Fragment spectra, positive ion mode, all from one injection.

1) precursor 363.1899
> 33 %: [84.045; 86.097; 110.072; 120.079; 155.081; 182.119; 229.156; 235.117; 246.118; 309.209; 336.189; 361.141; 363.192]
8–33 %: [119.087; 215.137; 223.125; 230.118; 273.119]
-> Best ion formula, uncertain: C19H27N2O5+. A better scan would help confirm this. RT = 3.3 min

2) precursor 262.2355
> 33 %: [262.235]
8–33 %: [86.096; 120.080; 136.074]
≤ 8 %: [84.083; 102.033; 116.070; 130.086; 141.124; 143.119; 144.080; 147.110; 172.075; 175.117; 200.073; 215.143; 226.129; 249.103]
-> Formula candidates: C14H32NO3+ 0.18. RT = 2.5 min

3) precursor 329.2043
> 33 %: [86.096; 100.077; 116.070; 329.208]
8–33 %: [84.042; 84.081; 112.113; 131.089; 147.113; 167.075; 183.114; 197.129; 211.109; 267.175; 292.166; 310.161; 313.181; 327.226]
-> Fragments with one fitting formula: 116.070 C5H10NO2+, 86.096 C5H12N+, 84.081 C5H10N+. RT = 3.0 min

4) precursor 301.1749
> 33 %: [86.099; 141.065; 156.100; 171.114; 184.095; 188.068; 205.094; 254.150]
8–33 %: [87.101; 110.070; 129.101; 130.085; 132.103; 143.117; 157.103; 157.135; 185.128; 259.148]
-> Best ion formula, uncertain: C14H25N2O5+. RT = 2.2 min.
Peak formulas, by exact mass: 185.128 C9H17N2O2+; 184.095 C9H14NO3+; 156.100 C8H14NO2+; 143.117 C7H15N2O+; 141.065 C6H9N2O2+; 130.085 C6H12NO2+; 129.101 C6H13N2O+

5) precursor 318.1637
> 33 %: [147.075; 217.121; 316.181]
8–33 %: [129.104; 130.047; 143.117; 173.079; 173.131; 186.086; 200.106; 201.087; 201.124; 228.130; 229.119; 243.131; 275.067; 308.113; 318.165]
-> Best ion formula, uncertain: C13H24N3O6+. A better scan would help confirm this. RT = 1.3 min

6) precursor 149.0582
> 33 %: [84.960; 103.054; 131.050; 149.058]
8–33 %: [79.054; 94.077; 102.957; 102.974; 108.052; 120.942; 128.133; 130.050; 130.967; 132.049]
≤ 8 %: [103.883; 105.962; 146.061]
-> C9H9O2+; most likely C9H8O2 as [M+H]+. No structure assigned. RT = 1.1 min

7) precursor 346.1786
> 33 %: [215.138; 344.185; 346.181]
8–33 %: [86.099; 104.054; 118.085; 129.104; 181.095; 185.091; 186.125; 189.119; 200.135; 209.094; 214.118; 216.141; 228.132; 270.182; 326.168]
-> Fragments with one fitting formula: 118.085 C5H12NO2+. RT = 2.0 min

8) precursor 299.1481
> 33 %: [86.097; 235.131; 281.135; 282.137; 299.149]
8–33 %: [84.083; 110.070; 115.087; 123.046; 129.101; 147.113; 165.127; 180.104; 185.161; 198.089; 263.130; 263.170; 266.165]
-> Losses from the precursor: HCl to 263.170, CH2O2 + H2O to 235.131. Fragments with one fitting formula: 86.097 C5H12N+. RT = 3.0 min

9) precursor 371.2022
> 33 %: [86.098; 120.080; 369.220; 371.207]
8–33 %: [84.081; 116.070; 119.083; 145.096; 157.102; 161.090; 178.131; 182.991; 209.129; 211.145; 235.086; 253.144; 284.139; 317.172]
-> Losses from the precursor: 3 H2O to 317.172. Fragments with one fitting formula: 161.090 C6H13N2O3+, 120.080 C8H10N+, 116.070 C5H10NO2+, 84.081 C5H10N+. RT = 3.4 min

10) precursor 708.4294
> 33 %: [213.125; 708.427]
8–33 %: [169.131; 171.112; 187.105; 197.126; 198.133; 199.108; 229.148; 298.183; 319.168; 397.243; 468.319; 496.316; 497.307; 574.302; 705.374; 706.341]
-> Likely CC(C)C(NC(=O)C(NC(=O)C1CCCN1C(=O)C(N)C(C)O)C(C)C)C(=O)NC(C(=O)N1CCCC1C(=O)N1CCCC1C(=O)O)C(C)C or a close isomer (C34H57N7O9, [M+H]+). A better scan would help confirm this. RT = 2.9 min.
Candidates for C34H57N7O9 [M+H]+, with the chance of each: CC(C)C(NC(=O)C(NC(=O)C1CCCN1C(=O)C(N)C(C)O)C(C)C)C(=O)NC(C(=O)N1CCCC1C(=O)N1CCCC1C(=O)O)C(C)C 73%; none of these 27%
Peak formulas, by exact mass: 708.427 C34H58N7O9+ precursor; 496.316 C29H42N3O4+; 319.168 C22H23O2+; 199.108 C12H13N3+•; 198.133 C8H16N5O+; 197.126 C8H15N5O+•; 171.112 C8H15N2O2+

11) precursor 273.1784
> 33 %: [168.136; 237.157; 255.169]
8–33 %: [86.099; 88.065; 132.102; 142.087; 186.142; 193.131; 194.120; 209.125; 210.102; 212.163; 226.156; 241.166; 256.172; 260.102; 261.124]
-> Losses from the precursor: H2O to 255.169, 2 H2O to 237.157. Fragments with one fitting formula: 132.102 C6H14NO2+. RT = 3.4 min

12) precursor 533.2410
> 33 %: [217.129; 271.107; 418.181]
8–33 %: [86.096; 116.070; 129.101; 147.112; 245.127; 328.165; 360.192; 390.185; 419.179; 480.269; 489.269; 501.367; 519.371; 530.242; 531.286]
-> Fragments with one fitting formula: 116.070 C5H10NO2+, 86.096 C5H12N+. RT = 3.9 min

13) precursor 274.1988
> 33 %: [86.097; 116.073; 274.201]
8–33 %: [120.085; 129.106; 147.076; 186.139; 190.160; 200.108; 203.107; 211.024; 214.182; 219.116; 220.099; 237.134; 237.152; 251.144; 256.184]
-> Best ion formula, uncertain: C14H28NO4+. A better scan would help confirm this. RT = 3.1 min

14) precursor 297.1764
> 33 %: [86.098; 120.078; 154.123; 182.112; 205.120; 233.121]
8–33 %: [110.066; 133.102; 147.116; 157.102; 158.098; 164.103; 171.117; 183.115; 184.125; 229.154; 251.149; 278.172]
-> Fragments with one fitting formula: 154.123 C9H16NO+. RT = 2.9 min

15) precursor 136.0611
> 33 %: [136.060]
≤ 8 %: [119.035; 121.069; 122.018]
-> Composition C5H6N5+; not identified further. RT = 1.1 min

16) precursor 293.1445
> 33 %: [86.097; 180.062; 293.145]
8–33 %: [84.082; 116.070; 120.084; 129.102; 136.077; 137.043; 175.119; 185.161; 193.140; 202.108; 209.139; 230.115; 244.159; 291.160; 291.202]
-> Best ion formula, uncertain: C13H22N2NaO4+. This ion alone may not settle the call. RT = 2.5 min

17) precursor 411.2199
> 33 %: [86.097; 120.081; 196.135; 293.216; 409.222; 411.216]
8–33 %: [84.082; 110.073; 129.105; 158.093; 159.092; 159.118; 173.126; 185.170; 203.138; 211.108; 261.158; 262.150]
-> Fragments with one fitting formula: 86.097 C5H12N+. RT = 3.3 min

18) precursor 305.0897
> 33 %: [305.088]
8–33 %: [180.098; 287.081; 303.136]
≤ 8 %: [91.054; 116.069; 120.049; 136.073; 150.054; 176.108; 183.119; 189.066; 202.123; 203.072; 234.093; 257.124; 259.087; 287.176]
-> Best ion formula, uncertain: C18H13N2O3+. A better scan would help confirm this. RT = 3.7 min

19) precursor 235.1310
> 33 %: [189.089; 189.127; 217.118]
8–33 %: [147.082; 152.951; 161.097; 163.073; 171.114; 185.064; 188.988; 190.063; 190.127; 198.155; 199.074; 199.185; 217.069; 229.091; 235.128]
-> Composition C14H19O3+; not identified further. RT = 3.1 min

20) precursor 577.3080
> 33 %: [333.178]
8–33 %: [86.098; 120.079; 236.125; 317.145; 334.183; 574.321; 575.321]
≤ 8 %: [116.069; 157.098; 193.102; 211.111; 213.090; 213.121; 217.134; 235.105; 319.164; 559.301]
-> Fragments with one fitting formula: 116.069 C5H10NO2+. Formula candidates: C28H46N2NaO9+ 0.43. RT = 3.5 min

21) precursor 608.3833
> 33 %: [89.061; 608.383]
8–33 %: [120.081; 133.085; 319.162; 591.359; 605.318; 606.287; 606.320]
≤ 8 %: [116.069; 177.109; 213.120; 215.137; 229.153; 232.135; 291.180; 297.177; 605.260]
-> Best ion formula, uncertain: C26H58NO14+. RT = 2.9 min

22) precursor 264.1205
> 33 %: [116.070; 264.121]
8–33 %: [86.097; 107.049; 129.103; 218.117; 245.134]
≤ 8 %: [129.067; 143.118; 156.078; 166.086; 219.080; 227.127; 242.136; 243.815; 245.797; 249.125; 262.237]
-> C14H18NO4+; most likely C14H17NO4 as [M+H]+. No structure assigned. A better scan would help confirm this. RT = 2.6 min.
Peak formulas, by exact mass: 264.121 C14H18NO4+ precursor; 218.117 C13H16NO2+ (loss of CH2O2); 166.086 C9H12NO2+ (loss of C5H6O2); 116.070 C5H10NO2+; 107.049 C7H7O+; 86.097 C5H12N+

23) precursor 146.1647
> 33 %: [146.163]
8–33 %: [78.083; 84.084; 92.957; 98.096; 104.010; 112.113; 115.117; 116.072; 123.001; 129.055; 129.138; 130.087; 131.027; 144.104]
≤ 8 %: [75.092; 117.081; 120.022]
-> C7H20N3+; most likely C7H19N3 as [M+H]+. No structure assigned. Some main peaks are unassigned, so the spectrum may be mixed. RT = 2.2 min

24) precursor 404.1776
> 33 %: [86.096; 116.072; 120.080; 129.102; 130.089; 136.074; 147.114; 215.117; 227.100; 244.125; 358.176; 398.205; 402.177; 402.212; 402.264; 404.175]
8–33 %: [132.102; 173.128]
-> Best ion formula, uncertain: C18H27N3NaO6+. This ion alone may not settle the call. RT = 2.9 min.
Peak formulas, by exact mass: 404.175 C18H27N3NaO6+ precursor; 244.125 C8H19N3NaO4+; 215.117 C13H15N2O+; 136.074 C8H10NO+; 132.102 C6H14NO2+; 129.102 C6H13N2O+; 120.080 C8H10N+; 86.096 C5H12N+

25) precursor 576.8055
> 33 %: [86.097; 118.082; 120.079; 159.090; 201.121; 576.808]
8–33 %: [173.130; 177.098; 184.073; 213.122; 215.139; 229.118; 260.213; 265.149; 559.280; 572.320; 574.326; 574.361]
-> Fragments with one fitting formula: 159.090 C10H11N2+. RT = 3.7 min

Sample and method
Source: Mus musculus
Mass spectrometer: maXis
Preparation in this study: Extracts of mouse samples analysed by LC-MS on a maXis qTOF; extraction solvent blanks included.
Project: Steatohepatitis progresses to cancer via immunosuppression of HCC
